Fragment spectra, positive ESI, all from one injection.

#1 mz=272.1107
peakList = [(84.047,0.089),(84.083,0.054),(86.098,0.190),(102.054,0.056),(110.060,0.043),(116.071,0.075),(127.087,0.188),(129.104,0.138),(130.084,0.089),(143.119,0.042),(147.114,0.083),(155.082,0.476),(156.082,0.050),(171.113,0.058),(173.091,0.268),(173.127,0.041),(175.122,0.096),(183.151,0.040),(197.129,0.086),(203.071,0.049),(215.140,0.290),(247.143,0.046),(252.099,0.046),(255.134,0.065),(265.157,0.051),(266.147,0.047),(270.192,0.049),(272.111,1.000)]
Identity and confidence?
Best ion formula, uncertain: C10H19NNaO6+. This ion alone may not settle the call. tR 1.6 min.

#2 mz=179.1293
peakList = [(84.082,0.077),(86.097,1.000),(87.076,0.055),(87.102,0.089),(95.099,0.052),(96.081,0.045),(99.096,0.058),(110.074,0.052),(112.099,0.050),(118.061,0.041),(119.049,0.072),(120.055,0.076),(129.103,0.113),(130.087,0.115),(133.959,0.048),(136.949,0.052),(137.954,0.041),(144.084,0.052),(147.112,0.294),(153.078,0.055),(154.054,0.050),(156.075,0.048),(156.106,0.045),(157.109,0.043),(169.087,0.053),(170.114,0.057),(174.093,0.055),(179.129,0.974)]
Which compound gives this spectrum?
Small ions: 86.097 C5H12N+. Often a marker: 86.097 (leucine or isoleucine immonium); isomers are possible. tR 1.6 min.

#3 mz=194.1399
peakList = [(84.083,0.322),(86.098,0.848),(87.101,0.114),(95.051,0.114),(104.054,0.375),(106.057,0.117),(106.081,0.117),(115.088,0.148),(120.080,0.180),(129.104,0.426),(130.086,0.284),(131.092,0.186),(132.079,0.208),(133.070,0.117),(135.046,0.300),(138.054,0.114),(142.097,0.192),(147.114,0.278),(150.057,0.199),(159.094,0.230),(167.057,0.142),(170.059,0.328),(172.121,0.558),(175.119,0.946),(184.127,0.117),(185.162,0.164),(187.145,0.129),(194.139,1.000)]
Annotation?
Small ions: 115.088 C5H11N2O+. tR 1.6 min.

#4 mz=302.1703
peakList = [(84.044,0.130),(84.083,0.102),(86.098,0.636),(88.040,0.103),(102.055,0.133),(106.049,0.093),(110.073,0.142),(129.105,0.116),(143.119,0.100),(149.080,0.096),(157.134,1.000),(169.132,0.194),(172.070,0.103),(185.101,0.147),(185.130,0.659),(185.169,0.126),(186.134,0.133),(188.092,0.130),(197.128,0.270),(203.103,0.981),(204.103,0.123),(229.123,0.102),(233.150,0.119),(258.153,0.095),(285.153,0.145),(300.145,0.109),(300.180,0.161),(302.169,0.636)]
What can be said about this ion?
Small ions: 157.134 C8H17N2O+, 102.055 C4H8NO2+, 88.040 C3H6NO2+, 84.044 C4H6NO+. tR 1.6 min.

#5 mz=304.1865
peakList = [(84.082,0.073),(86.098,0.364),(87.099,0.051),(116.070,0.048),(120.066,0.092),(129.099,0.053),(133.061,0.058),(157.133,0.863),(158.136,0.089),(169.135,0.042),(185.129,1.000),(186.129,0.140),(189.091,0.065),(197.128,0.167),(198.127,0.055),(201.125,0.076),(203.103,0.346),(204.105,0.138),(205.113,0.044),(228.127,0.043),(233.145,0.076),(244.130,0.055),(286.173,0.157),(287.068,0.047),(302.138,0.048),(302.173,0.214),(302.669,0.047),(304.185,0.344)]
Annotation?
Best ion formula, uncertain: C13H26N3O5+. This scan alone may not settle the call. tR 1.6 min.
Candidates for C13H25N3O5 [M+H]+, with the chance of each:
  Ala-Leu-Thr, CC(C)CC(NC(=O)C(C)N)C(=O)NC(C(=O)O)C(C)O: 10%
  Ala-Ile-Thr, CCC(C)C(NC(=O)C(C)N)C(=O)NC(C(=O)O)C(C)O: 5%
  something else: 85%
Annotated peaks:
  304.185: precursor
  244.130: C10H18N3O4+
  203.103: C8H15N2O4+
  201.125: C9H17N2O3+
  197.128: C10H17N2O2+
  189.091: C12H13O2+
  185.129: C9H17N2O2+
  157.133: C8H17N2O+
  133.061: C4H9N2O3+
  120.066: C4H10NO3+
  116.070: C5H10NO2+
  86.098: C5H12N+
  84.082: C5H10N+

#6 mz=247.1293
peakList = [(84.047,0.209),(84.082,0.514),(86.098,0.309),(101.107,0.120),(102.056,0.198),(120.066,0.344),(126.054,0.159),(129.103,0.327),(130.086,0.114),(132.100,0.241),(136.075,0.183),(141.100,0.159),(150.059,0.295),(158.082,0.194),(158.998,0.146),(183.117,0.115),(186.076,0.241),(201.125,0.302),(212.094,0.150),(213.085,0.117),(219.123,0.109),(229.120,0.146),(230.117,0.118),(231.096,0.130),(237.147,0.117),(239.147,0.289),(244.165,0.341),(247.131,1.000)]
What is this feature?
Best ion formula, uncertain: C10H19N2O5+. This scan alone may not settle the call. tR 1.6 min.

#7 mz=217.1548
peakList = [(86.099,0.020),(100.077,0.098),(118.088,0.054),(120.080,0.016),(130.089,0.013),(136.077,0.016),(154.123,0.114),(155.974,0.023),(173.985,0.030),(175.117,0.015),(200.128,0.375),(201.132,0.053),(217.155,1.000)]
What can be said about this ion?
C10H21N2O3+; most likely C10H20N2O3 as [M+H]+. No structure assigned. This scan alone may not settle the call. tR 1.6 min.
Candidates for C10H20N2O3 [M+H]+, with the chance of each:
  2-(5-aminopentanoylamino)-3-methylbutanoic acid, CC(C)C(NC(=O)CCCCN)C(=O)O: 17%
  something else: 83%
Annotated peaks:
  217.155: precursor
  200.128: C10H18NO3+
  154.123: C9H16NO+
  136.077: C8H10NO+

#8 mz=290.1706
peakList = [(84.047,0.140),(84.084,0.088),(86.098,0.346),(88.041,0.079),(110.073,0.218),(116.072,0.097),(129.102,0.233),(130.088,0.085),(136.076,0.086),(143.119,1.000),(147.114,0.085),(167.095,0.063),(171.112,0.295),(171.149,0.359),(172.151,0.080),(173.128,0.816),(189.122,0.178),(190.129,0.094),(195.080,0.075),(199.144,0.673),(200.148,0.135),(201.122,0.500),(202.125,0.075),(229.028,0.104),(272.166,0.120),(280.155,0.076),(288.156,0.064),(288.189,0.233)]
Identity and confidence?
Ion formula C12H24N3O5+; adduct and structure open. This scan alone may not settle the call. tR 1.6 min.

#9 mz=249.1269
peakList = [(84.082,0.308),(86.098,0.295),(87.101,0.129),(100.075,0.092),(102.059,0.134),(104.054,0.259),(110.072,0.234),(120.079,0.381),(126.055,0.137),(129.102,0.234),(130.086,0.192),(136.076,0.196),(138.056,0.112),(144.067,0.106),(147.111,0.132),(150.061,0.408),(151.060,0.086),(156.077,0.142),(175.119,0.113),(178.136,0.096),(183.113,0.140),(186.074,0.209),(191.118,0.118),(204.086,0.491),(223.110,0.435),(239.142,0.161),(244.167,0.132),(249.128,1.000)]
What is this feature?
Best ion formula, uncertain: C10H21N2O3S+. This scan alone may not settle the call. tR 1.6 min.

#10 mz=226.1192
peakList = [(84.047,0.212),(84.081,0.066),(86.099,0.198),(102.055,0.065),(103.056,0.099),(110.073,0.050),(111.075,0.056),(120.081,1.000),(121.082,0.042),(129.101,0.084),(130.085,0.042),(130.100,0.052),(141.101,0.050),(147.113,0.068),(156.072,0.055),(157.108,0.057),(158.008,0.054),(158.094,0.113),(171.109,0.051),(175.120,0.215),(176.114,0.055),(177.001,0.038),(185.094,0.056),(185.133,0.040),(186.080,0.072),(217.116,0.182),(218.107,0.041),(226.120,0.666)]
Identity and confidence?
Small ions: 157.108 C6H13N4O+, 147.113 C6H15N2O2+, 120.081 C8H10N+, 102.055 C4H8NO2+, 84.081 C5H10N+. Often a marker: 120.081 (phenylalanine immonium); isomers are possible. tR 1.6 min.

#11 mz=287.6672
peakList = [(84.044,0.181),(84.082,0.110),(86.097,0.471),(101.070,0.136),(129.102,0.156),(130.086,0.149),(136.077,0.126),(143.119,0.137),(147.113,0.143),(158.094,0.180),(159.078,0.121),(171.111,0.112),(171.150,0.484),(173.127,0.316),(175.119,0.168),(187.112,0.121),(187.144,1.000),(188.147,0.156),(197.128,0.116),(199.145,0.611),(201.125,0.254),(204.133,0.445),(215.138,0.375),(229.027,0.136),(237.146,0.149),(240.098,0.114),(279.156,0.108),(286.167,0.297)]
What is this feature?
Small ions: 86.097 C5H12N+, 84.044 C4H6NO+. Often a marker: 86.097 (leucine or isoleucine immonium), 84.044 (glutamate or glutamine fragment); isomers are possible. tR 1.6 min.

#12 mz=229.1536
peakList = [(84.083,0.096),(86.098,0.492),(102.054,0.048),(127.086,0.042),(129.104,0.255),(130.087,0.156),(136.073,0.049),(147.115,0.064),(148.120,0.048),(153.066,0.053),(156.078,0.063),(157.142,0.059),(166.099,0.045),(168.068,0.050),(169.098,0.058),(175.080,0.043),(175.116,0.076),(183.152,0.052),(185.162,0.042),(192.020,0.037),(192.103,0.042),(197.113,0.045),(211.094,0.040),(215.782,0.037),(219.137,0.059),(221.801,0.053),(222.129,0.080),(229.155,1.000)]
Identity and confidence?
Ion formula C11H21N2O3+; adduct and structure open. This scan alone may not settle the call. tR 1.6 min.

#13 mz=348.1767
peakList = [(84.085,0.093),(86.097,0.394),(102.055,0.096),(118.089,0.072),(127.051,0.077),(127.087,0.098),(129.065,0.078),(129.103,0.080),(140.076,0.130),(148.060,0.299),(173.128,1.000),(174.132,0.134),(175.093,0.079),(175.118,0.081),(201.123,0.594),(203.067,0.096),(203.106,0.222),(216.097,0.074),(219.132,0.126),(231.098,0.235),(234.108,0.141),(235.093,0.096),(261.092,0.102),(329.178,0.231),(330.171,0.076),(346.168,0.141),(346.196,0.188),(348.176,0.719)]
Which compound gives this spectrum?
Best ion formula, uncertain: C14H26N3O7+. tR 1.6 min.
Candidates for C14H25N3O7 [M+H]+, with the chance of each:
  Ser-Leu-Glu, CC(C)CC(NC(=O)C(N)CO)C(=O)NC(CCC(=O)O)C(=O)O: 15%
  Ser-Ile-Glu, CCC(C)C(NC(=O)C(N)CO)C(=O)NC(CCC(=O)O)C(=O)O: 12%
  Leu-Ser-Glu, CC(C)CC(N)C(=O)NC(CO)C(=O)NC(CCC(=O)O)C(=O)O: 12%
  Ile-Ser-Glu, CCC(C)C(N)C(=O)NC(CO)C(=O)NC(CCC(=O)O)C(=O)O: 5%
  something else: 56%
Annotated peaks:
  348.176: precursor
  235.093: C8H15N2O6+
  231.098: C9H15N2O5+
  203.106: C11H13N3O+•
  203.067: C7H11N2O5+
  201.123: C9H17N2O3+
  173.128: C8H17N2O2+
  129.103: C6H13N2O+
  127.087: C6H11N2O+
  127.051: C5H7N2O2+
  102.055: C4H8NO2+
  86.097: C5H12N+

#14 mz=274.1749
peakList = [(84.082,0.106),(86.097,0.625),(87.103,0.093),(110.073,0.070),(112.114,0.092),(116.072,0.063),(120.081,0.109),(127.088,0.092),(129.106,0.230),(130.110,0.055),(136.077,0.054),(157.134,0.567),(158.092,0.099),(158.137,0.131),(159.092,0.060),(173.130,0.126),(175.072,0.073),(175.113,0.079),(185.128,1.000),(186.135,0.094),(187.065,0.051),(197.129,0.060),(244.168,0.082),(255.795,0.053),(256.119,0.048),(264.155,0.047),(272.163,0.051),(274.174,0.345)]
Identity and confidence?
C12H24N3O4+; most likely C12H23N3O4 as [M+H]+. No structure assigned. tR 1.7 min.
Annotated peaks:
  197.129: C10H17N2O2+
  185.128: C9H17N2O2+
  175.072: C6H11N2O4+
  173.130: C8H17N2O2+
  159.092: C10H11N2+
  158.092: C6H12N3O2+
  157.134: C8H17N2O+
  136.077: C8H10NO+
  127.088: C6H11N2O+
  120.081: C8H10N+
  86.097: C5H12N+
  84.082: C5H10N+

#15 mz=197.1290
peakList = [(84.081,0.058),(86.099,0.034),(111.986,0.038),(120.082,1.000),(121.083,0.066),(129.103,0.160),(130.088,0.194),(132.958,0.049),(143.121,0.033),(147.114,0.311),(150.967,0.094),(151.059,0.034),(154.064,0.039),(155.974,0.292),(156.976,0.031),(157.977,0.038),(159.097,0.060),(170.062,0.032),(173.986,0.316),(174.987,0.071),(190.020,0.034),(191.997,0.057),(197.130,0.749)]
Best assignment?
Best ion formula, uncertain: C10H17N2O2+. This scan alone may not settle the call. tR 1.7 min.
Annotated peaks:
  197.130: precursor
  147.114: C6H15N2O2+
  129.103: C6H13N2O+
  120.082: C8H10N+
  84.081: C5H10N+

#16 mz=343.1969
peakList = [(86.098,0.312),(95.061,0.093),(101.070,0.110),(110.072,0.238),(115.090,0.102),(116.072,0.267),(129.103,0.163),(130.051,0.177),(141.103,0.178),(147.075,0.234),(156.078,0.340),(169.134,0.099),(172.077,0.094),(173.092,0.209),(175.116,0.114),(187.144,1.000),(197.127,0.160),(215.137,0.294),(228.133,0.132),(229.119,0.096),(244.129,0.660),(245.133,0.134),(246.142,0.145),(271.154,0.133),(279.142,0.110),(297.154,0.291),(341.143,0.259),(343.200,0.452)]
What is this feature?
[M+H]+ of C15H26N4O5; a weak lead is Val-Pro-Gln, CC(C)C(N)C(=O)N1CCCC1C(=O)NC(CCC(N)=O)C(=O)O or something close to it. This scan alone may not settle the call. tR 1.7 min.
Candidates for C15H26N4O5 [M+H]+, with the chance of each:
  Val-Pro-Gln, CC(C)C(N)C(=O)N1CCCC1C(=O)NC(CCC(N)=O)C(=O)O: 59%
  something else: 41%
Annotated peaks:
  343.200: precursor
  244.129: C10H18N3O4+
  229.119: C10H17N2O4+
  187.144: C9H19N2O2+
  173.092: C7H13N2O3+
  172.077: C11H10NO+
  169.134: C9H17N2O+
  141.103: C7H13N2O+
  130.051: C5H8NO3+
  129.103: C6H13N2O+
  116.072: C5H10NO2+
  110.072: C5H8N3+
  95.061: C5H7N2+

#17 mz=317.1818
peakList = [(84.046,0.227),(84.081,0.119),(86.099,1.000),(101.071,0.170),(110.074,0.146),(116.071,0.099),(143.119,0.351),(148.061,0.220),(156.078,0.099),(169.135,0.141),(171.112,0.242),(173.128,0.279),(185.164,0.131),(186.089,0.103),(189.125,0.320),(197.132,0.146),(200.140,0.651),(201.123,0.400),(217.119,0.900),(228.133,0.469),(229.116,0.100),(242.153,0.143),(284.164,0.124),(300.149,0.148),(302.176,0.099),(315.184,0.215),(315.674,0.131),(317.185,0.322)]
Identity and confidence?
C13H25N4O5+; most likely C13H24N4O5 as [M+H]+. No structure assigned. This scan alone may not settle the call. tR 1.7 min.
Annotated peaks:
  317.185: precursor
  217.119: C9H17N2O4+
  201.123: C9H17N2O3+
  200.140: C9H18N3O2+
  189.125: C8H17N2O3+
  173.128: C8H17N2O2+
  171.112: C8H15N2O2+
  156.078: C6H10N3O2+
  148.061: C5H10NO4+
  143.119: C7H15N2O+
  116.071: C5H10NO2+
  101.071: C4H9N2O+
  84.081: C5H10N+

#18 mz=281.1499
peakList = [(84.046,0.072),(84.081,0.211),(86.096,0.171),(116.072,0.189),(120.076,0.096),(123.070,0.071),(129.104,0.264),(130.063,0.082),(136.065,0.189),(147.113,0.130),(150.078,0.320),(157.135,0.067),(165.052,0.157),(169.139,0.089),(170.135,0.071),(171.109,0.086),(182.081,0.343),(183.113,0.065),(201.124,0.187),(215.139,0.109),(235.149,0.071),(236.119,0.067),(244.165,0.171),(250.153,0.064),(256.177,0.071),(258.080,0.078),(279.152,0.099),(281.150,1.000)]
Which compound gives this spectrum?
Ion formula C14H21N2O4+; adduct and structure open. This scan alone may not settle the call. tR 1.7 min.

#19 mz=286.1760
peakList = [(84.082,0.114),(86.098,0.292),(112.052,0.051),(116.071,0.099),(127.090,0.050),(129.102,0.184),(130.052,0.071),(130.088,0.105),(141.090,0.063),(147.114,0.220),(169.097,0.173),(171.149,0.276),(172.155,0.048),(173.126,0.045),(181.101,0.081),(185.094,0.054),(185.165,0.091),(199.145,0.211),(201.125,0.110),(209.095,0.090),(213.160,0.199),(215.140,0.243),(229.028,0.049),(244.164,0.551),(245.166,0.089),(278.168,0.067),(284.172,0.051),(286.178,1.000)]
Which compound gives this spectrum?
Ion formula C13H24N3O4+; adduct and structure open. This scan alone may not settle the call. tR 1.7 min.

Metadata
Species: Mus musculus
Instrument: maXis
Preparation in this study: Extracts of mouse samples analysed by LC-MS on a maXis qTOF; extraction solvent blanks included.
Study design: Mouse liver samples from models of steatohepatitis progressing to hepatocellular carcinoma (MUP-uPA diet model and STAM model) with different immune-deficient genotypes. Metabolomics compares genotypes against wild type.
Sample: model: MUP-uPA; genotype: wild type
Project: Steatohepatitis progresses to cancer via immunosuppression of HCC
